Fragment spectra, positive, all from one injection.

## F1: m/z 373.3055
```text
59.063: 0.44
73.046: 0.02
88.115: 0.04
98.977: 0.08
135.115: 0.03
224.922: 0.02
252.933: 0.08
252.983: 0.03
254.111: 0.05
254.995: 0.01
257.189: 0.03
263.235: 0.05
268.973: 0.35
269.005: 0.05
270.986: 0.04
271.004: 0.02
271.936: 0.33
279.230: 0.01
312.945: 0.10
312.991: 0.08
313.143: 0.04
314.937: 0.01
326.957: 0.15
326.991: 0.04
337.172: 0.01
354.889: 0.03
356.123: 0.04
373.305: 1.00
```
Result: Ion formula probably C20H41N2O4+. Another ion of the same compound would help confirm this. Elutes at 0.8 min.

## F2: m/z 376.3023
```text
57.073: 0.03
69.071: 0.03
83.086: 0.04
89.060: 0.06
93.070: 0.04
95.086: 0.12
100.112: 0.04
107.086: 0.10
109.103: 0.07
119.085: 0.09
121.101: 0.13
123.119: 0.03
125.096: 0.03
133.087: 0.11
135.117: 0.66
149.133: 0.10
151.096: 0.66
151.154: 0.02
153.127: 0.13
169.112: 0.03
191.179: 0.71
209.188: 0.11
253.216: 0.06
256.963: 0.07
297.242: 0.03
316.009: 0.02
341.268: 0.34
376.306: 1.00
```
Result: Ion formula probably C20H42NO5+. Estimated probability 0.75. Elutes at 0.8 min.
Annotated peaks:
- m/z 376.306 C20H42NO5+ precursor
- m/z 341.268 C20H37O4+ loss of H2O + NH3
- m/z 297.242 C18H33O3+ loss of C2H9NO2
- m/z 191.179 C14H23+
- m/z 153.127 C10H17O+
- m/z 151.096 C6H15O4+
- m/z 149.133 C11H17+
- m/z 135.117 C10H15+
- m/z 121.101 C9H13+
- m/z 119.085 C9H11+
- m/z 107.086 C8H11+
- m/z 95.086 C7H11+
- m/z 93.070 C7H9+
- m/z 83.086 C6H11+

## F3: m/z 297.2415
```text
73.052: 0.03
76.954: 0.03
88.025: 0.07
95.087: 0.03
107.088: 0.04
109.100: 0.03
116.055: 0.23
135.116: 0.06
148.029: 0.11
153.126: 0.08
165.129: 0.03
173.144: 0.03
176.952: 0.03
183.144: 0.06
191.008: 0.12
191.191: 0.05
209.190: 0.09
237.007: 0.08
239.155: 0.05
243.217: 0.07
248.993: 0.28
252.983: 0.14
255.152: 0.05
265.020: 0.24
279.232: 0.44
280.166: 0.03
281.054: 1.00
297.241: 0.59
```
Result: Likely formula C18H32O3 ([M+H]+, ion C18H33O3+). Some main peaks are unassigned, so the spectrum may be mixed. Elutes at 0.8 min.

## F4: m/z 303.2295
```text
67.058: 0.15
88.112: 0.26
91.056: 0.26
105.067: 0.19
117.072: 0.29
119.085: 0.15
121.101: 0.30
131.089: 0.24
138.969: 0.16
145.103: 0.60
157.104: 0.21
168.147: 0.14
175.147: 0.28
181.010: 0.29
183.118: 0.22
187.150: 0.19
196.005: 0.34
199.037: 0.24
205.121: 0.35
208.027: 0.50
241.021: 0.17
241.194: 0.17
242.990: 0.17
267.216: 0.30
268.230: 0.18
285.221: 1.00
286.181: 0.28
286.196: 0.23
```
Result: Ion formula probably C20H31O2+. A better scan would help confirm this. Elutes at 0.8 min.

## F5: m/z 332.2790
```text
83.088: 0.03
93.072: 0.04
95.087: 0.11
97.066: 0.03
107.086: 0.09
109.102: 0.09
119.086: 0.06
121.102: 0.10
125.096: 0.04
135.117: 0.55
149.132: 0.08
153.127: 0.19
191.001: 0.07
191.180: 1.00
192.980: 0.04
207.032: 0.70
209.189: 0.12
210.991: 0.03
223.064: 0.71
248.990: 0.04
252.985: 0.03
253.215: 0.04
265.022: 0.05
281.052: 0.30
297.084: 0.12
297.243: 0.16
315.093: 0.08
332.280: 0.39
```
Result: Ion formula probably C18H38NO4+. The call may need more than this one scan. Some main peaks are unassigned, so the spectrum may be mixed. Elutes at 0.8 min.

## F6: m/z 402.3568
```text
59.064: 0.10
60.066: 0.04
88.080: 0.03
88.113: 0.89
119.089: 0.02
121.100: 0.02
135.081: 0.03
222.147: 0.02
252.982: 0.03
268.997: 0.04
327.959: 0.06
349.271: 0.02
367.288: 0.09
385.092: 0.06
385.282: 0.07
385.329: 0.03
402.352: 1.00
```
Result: Small ions: 88.113 C5H14N+. Tentative formulas, best first: C23H48NO4+ 0.22. Elutes at 0.8 min.

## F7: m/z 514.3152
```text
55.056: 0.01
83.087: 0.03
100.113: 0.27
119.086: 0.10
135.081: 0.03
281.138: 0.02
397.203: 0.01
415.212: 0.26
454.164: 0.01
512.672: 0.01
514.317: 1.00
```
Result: Tentative formulas, best first: C30H44NO6+ 0.57. If C30H44NO6+: peaks explained: 415.212 C24H31O6+, 281.138 C15H21O5+, 135.081 C9H11O+, 119.086 C9H11+, 100.113 C6H14N+. Elutes at 0.8 min.

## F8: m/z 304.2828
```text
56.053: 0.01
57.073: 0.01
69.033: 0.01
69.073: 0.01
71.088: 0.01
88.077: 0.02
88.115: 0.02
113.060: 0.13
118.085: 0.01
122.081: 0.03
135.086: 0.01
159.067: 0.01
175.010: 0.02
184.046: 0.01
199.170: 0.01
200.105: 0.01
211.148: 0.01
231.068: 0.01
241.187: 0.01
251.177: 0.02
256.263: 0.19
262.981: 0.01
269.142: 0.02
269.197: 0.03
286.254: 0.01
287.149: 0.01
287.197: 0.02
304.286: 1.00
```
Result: Small ions: 118.085 C5H12NO2+. Tentative formulas, best first: C17H38NO3+ 0.18. Elutes at 0.9 min.

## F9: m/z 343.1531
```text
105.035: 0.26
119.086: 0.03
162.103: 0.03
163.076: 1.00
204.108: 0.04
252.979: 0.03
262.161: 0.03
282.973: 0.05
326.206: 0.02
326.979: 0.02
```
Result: [M+H]+ of C20H22O5; a weak lead is Di(propylene glycol) dibenzoate, CC(COCC(C)OC(=O)c1ccccc1)OC(=O)c1ccccc1 or something close to it. A better scan would help confirm this. Estimated probability 0.68. Elutes at 0.9 min.
Annotated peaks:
- m/z 163.076 C10H11O2+
Possible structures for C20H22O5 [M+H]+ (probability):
- Di(propylene glycol) dibenzoate, CC(COCC(C)OC(=O)c1ccccc1)OC(=O)c1ccccc1 40%
- 2-(2-benzoyloxypropoxy)propyl benzoate, CC(COC(=O)c1ccccc1)OCC(C)OC(=O)c1ccccc1 9%
- 3-(3-benzoyloxypropoxy)propyl benzoate, O=C(OCCCOCCCOC(=O)c1ccccc1)c1ccccc1 7%
- something else 44%

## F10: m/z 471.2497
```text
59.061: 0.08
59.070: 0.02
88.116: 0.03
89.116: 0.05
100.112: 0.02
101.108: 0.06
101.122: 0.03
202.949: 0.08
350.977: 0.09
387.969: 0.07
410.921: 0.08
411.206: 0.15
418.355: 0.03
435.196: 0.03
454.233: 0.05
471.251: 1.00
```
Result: Small ions: 101.108 C5H13N2+, 100.112 C6H14N+, 59.061 C2H7N2+. Elutes at 0.9 min.

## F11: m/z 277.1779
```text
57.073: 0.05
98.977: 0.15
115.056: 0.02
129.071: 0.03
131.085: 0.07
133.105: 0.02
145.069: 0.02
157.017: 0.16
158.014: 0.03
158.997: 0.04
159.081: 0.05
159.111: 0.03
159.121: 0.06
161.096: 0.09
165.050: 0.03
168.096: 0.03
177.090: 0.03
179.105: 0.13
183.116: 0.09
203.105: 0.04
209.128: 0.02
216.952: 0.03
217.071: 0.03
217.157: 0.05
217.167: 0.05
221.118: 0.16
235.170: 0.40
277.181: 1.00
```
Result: Ion formula C17H25O3+; adduct and structure open. A better scan would help confirm this. Elutes at 0.9 min.

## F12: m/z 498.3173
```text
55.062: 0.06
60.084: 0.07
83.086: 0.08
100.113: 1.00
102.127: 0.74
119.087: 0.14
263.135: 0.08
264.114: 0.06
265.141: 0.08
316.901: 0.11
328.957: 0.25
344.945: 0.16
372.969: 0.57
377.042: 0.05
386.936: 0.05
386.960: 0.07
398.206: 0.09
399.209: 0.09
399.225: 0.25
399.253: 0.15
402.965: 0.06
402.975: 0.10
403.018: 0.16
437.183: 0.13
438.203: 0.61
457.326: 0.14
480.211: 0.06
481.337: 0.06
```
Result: Small ions: 119.087 C9H11+, 102.127 C6H16N+, 100.113 C6H14N+, 83.086 C6H11+. Elutes at 1.0 min.

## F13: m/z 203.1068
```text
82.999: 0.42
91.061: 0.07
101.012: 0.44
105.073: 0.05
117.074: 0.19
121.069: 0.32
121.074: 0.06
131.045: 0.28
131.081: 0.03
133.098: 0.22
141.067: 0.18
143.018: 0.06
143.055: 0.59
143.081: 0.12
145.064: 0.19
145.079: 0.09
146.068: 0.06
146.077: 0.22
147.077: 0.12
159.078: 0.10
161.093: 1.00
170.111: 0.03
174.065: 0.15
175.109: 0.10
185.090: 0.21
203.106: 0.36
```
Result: Ion formula probably C13H15O2+. A better scan would help confirm this. Some main peaks are unassigned, so the spectrum may be mixed. Elutes at 1.0 min.

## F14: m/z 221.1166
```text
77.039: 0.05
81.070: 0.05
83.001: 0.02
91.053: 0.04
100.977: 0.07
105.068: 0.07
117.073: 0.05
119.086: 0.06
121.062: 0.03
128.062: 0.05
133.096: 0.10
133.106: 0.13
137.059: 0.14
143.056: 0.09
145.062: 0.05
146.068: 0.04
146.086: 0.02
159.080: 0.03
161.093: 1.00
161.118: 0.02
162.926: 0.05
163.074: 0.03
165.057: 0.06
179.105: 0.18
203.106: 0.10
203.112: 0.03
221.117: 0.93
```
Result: Ion formula C13H17O3+; adduct and structure open. A better scan would help confirm this. Elutes at 1.0 min.

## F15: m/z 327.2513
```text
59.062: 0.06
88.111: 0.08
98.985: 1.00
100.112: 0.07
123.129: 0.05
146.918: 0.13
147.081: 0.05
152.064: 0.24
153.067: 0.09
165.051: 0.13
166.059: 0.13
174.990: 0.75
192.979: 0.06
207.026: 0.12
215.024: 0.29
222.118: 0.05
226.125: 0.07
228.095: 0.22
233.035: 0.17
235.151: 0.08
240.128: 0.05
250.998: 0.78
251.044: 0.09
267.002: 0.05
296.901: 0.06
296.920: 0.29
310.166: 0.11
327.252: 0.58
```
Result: Small ions: 100.112 C6H14N+, 88.111 C5H14N+. Elutes at 1.0 min.

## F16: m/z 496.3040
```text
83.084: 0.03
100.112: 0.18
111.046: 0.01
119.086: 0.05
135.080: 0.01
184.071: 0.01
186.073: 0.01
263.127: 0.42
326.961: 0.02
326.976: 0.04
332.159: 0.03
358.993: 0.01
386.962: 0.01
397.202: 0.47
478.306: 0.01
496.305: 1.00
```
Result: Small ions: 119.086 C9H11+, 100.112 C6H14N+. Elutes at 1.0 min.

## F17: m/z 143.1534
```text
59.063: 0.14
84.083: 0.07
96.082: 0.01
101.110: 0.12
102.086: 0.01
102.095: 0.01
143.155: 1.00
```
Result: Ion formula probably C8H19N2+. The call may need more than this one scan. Elutes at 1.0 min.

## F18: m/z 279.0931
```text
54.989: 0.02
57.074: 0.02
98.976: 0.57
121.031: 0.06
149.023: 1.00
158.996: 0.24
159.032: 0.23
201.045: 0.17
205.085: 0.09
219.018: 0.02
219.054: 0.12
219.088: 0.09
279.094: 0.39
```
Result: Ion formula probably C18H16OP+. The call may need more than this one scan. Some main peaks are unassigned, so the spectrum may be mixed. Elutes at 1.0 min.

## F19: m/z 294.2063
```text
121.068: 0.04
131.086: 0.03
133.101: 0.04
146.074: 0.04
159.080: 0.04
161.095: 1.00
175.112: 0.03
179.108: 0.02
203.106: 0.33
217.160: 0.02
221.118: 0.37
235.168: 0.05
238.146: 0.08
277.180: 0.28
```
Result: Ion formula C17H28NO3+; adduct and structure open. A better scan would help confirm this. Elutes at 1.0 min.

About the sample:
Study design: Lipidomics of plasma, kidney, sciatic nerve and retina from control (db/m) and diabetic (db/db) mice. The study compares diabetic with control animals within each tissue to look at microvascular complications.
Run type: pooled QC
Study: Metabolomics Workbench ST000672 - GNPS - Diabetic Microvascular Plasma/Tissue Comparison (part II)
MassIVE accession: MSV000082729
